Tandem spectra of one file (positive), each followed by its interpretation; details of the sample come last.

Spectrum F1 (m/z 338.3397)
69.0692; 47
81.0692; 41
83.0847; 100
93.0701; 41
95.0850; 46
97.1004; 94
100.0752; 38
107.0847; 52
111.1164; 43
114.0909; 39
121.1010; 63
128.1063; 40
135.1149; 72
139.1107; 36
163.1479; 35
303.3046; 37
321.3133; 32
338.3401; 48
Likely formula C22H43NO ([M+H]+, ion C22H44NO+). Likely class: Fatty Acyls. Retention 10.0 min.
Fragment ions: 69.0692 = C5H9+; 81.0692 = C6H9+; 83.0847 = C6H11+; 93.0701 = C7H9+; 95.0850 = C7H11+; 97.1004 = C7H13+; 100.0752 = C5H10NO+; 107.0847 = C8H11+; 111.1164 = C8H15+; 114.0909 = C6H12NO+; 121.1010 = C9H13+; 128.1063 = C7H14NO+; 139.1107 = C9H15O+ loss of C13H29N; 163.1479 = C12H19+ loss of C10H25NO; 303.3046 = C22H39+ loss of H2O + NH3; 321.3133 = C22H41O+ loss of NH3; 338.3401 = C22H44NO+ precursor

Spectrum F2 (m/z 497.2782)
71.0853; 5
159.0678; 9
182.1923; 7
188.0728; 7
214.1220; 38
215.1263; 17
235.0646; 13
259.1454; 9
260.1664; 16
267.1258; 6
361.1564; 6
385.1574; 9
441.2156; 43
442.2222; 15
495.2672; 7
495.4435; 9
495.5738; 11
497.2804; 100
[M+H]+ of C24H40N4O5S; best candidate, uncertain: Cc1c(C)c(S(=O)(=O)NC(N)=NCCCC(N)C(=O)OC(C)(C)C)c(C)c2c1OC(C)(C)CC2. This scan alone may not settle the call. Retention 10.0 min.
Fragment ions: 71.0853 = C5H11+; 159.0678 = C10H9NO+•; 188.0728 = C8H14NO2S+; 214.1220 = C14H16NO+; 235.0646 = C10H11N4OS+; 260.1664 = C13H26NO2S+; 441.2156 = C20H33N4O5S+ loss of C4H8; 442.2222 = C20H34N4O5S+•; 497.2804 = C24H41N4O5S+ precursor
Ranked candidates for C24H40N4O5S [M+H]+: Cc1c(C)c(S(=O)(=O)NC(N)=NCCCC(N)C(=O)OC(C)(C)C)c(C)c2c1OC(C)(C)CC2, p=64%; other, p=36%

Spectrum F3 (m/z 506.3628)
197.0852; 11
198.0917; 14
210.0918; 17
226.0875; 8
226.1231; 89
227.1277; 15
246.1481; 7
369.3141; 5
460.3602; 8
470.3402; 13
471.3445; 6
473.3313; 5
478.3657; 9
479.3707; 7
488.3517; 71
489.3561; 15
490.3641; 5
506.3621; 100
Mass differences fit H2O to 488.3517, 2 H2O to 470.3402. Retention 10.1 min.

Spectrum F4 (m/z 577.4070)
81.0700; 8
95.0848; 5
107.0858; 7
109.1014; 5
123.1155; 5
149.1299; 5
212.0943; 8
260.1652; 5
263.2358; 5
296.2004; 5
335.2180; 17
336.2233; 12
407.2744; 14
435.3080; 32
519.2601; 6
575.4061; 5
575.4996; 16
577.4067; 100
By mass alone: 109.1014 C8H13+, 107.0858 C8H11+, 95.0848 C7H11+, 81.0700 C6H9+. Retention 10.1 min.

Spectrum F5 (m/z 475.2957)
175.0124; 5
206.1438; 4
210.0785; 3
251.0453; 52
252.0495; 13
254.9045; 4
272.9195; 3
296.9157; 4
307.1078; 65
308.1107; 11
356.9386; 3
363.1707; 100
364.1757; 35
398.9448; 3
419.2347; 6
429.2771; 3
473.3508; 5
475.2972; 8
Likely formula C28H43O4P ([M+H]+, ion C28H44O4P+). Retention 10.1 min.
Fragment ions: 251.0453 = C12H12O4P+; 307.1078 = C16H20O4P+ loss of C12H24; 363.1707 = C20H28O4P+ loss of C8H16; 419.2347 = C24H36O4P+ loss of C4H8; 475.2972 = C28H44O4P+ precursor
Ranked candidates for C28H43O4P [M+H]+: bis(2,4-ditert-butylphenyl) hydrogen phosphate, CC(C)(C)c1ccc(OP(=O)(O)Oc2ccc(C(C)(C)C)cc2C(C)(C)C)c(C(C)(C)C)c1, p=30%; bis(2,6-ditert-butylphenyl) hydrogen phosphate, CC(C)(C)c1cccc(C(C)(C)C)c1OP(=O)(O)Oc1c(C(C)(C)C)cccc1C(C)(C)C, p=7%; CC(C)(C)CC(C)(C)c1ccc(OP(=O)(O)Oc2ccc(C(C)(C)CC(C)(C)C)cc2)cc1, p=4%; bis(3,5-ditert-butylphenyl) hydrogen phosphate, CC(C)(C)c1cc(OP(=O)(O)Oc2cc(C(C)(C)C)cc(C(C)(C)C)c2)cc(C(C)(C)C)c1, p=3%; other, p=56%

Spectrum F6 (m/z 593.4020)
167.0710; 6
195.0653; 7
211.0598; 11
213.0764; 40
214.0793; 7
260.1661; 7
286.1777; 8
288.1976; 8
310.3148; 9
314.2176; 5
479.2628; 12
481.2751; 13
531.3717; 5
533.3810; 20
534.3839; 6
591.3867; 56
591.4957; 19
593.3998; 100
Ion formula probably C32H58NaO8+. This scan alone may not settle the call. Retention 10.2 min.

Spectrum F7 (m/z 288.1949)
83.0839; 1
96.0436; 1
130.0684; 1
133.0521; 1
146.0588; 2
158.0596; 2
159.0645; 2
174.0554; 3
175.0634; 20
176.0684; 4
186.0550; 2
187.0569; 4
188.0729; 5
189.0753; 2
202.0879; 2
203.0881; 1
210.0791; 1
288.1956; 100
Composition C18H26NO2+; not identified further. This scan alone may not settle the call. Retention 10.2 min.
Fragment ions: 96.0436 = C5H6NO+ loss of C13H20O; 146.0588 = C9H8NO+ loss of C9H18O; 158.0596 = C10H8NO+ loss of C8H18O; 174.0554 = C10H8NO2+ loss of C8H18; 175.0634 = C10H9NO2+•; 288.1956 = C18H26NO2+ precursor

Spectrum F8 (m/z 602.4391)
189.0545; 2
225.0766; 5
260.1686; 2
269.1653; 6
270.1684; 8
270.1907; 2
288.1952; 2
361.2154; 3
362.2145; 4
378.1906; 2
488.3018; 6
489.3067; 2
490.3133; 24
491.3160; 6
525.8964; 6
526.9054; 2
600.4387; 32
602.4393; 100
Ion formula probably C34H61NNaO6+. This scan alone may not settle the call. Retention 10.3 min.

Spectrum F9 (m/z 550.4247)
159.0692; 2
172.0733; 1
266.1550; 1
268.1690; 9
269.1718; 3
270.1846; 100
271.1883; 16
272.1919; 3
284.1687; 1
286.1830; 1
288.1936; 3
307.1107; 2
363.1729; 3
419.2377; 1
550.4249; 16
Ion formula probably C36H56NO3+. Retention 10.3 min.
Fragment ions: 268.1690 = C18H22NO+; 270.1846 = C18H24NO+; 550.4249 = C36H56NO3+ precursor
Ranked candidates for C36H55NO3 [M+H]+: CCCCCC=CCC=CCCCCCCCC(=O)OCCCCCCCCCc1cc(=O)c2ccccc2[nH]1 (in silico), p=11%; other, p=89%

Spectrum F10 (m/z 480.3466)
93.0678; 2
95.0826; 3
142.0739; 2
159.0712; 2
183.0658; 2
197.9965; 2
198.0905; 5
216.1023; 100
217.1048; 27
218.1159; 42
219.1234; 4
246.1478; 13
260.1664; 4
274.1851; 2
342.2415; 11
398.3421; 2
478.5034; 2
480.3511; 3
Ion formula probably C31H46NO3+. Retention 10.3 min.
Fragment ions: 198.0905 = C13H12NO+; 216.1023 = C13H14NO2+; 246.1478 = C15H20NO2+; 342.2415 = C22H32NO2+ loss of C9H14O; 480.3511 = C31H46NO3+ precursor

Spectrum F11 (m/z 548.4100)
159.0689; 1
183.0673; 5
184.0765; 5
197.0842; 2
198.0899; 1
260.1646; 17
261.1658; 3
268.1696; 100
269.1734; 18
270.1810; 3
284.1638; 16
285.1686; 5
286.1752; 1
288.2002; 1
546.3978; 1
Ion formula probably C36H54NO3+. Retention 10.4 min.
Fragment ions: 260.1646 = C16H22NO2+; 268.1696 = C18H22NO+; 284.1638 = C18H22NO2+

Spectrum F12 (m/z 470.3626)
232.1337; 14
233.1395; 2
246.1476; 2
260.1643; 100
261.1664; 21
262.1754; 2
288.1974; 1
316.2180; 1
Formula candidates: C30H48NO3+ (67% of fragment height). The first would be C30H47NO3 as [M+H]+. If C30H48NO3+: fragments: 260.1643 C16H22NO2+, 232.1337 C14H18NO2+. Retention 10.6 min.

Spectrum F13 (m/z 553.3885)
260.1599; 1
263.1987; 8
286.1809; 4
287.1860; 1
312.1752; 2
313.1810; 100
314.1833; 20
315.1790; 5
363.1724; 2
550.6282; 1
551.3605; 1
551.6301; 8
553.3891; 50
Likely formula C30H58O5S ([M+Na]+, ion C30H58NaO5S+). Retention 10.7 min.
Fragment ions: 263.1987 = C15H28NaO2+; 313.1810 = C15H30NaO3S+; 553.3891 = C30H58NaO5S+ precursor
Ranked candidates for C30H58O5S [M+Na]+: Didodecyl 3,3'-sulphinylbispropionate, CCCCCCCCCCCCOC(=O)CC[S+]([O-])CCC(=O)OCCCCCCCCCCCC, p=37%; other, p=63%

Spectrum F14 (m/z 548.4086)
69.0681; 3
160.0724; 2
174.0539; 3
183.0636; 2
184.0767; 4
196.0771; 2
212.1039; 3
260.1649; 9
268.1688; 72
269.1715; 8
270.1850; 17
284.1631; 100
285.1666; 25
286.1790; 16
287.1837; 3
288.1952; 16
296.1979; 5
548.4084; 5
Ion formula probably C34H55NNaO3+. This ion alone may not settle the call. Retention 10.9 min.
Fragment ions: 260.1649 = C16H22NO2+; 268.1688 = C18H22NO+; 270.1850 = C18H24NO+; 284.1631 = C18H22NO2+; 286.1790 = C18H24NO2+; 288.1952 = C18H26NO2+; 296.1979 = C18H27NNaO+; 548.4084 = C34H55NNaO3+ precursor

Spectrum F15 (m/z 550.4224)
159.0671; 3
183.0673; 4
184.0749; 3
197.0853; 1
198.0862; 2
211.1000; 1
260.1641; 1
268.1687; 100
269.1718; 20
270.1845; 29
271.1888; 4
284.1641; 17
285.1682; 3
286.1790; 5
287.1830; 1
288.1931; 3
Ion formula probably C36H56NO3+. Retention 10.9 min.
Fragment ions: 268.1687 = C18H22NO+; 270.1845 = C18H24NO+; 284.1641 = C18H22NO2+; 286.1790 = C18H24NO2+

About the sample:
Species: Pseudomonas aeruginosa
Acquired on: impact
Preparation in this study: Cultures disrupted, extracted with 1:1 ethyl acetate/methanol, dried, resuspended in methanol with glycocholic acid; Bruker Maxis II qTOF, C18 column, 9 min water-acetonitrile gradient, positive ESI data-dependent MS/MS.
Setting: static 24-well plate, 37 C
Porcine gastric mucin % w/v: 0.5
Strain: PAO1
Medium: Winstanley artificial sputum medium
Time: 72 h
Study: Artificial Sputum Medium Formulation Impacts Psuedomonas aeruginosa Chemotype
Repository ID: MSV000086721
